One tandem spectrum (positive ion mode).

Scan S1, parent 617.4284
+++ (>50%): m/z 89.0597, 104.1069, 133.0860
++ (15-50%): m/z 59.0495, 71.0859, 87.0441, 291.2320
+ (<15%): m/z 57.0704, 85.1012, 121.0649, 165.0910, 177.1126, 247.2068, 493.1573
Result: Best ion formula, uncertain: C33H61O10+. This ion alone may not settle the call. (p = 0.57). Eluted at 6.9 min.
Peaks:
- 291.2320 = C19H31O2+
- 247.2068 = C17H27O+
- 177.1126 = C8H17O4+
- 165.0910 = C10H13O2+
- 133.0860 = C6H13O3+
- 121.0649 = C8H9O+
- 89.0597 = C4H9O2+
- 87.0441 = C4H7O2+
- 85.1012 = C6H13+
- 71.0859 = C5H11+
- 59.0495 = C3H7O+
- 57.0704 = C4H9+

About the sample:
Source: Mus musculus
Mass spectrometer: Q Exactive
Strain: C57BL/6N
Treatment: sleep deprivation
Material: serum
Method: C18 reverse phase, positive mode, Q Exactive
Extract: methanol-water (4:1)
Data set: ONR Primary - plasma
Accession: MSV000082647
